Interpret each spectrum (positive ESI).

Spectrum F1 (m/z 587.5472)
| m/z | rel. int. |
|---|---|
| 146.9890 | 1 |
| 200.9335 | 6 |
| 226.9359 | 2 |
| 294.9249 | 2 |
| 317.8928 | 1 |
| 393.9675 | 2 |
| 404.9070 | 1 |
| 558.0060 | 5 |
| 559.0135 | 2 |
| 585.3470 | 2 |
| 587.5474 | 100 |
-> Reads as inorganic or metal-containing ion. tR 732 s.

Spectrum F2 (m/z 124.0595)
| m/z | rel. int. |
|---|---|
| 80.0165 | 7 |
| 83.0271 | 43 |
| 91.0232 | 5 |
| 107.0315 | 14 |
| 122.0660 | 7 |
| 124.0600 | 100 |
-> Tentative composition C2H7N5Na+. The call may need more than this one scan. tR 731 s.

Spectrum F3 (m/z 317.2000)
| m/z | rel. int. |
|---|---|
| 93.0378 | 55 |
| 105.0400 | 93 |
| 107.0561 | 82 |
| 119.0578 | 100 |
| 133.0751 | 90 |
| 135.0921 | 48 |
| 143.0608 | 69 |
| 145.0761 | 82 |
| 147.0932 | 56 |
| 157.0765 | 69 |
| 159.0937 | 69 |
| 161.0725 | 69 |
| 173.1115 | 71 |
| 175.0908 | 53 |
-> Low-mass fragments fit 157.0765 C10H9N2+, 145.0761 C9H9N2+, 143.0608 C9H7N2+, 135.0921 C8H11N2+. tR 736 s.

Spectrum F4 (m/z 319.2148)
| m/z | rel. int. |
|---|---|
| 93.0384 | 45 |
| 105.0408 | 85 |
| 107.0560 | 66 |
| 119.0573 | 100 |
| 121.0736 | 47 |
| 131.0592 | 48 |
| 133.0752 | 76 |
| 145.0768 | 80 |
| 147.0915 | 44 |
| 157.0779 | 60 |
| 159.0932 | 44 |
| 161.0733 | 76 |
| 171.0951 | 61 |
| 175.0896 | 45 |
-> Low-mass fragments fit 147.0915 C9H11N2+. tR 432 s.

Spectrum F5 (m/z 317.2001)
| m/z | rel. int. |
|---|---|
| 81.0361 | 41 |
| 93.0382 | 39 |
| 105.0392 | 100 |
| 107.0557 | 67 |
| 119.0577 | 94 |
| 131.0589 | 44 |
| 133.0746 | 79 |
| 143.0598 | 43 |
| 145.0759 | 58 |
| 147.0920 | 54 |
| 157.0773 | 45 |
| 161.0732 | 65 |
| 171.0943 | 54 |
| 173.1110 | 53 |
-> Low-mass fragments fit 147.0920 C9H11N2+, 145.0759 C9H9N2+. tR 548 s.

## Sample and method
Sample origin: Sarcophyton glaucum
Instrument: maXis
Study design: Extracts of soft corals collected around an island in Indonesia were profiled by LC-MS/MS for molecular networking of diterpenoids such as cembranes. Samples are individual coral colonies plus reference samples, with no experimental intervention.
Preparation in this study: Dried coral extracted with dichloromethane-methanol (1:1); reverse-phase C18 LC, ESI positive mode on a Bruker maXis QTOF.
Run details: extract: dichloromethane-methanol (1:1); material: soft coral, dried; method: C18 reverse phase, ESI positive, maXis; setting: marine, 5-30 m depth
Dataset: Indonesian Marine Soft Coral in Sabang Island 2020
Keywords: Diterpenoid, Cembrane, Sabang Island
MassIVE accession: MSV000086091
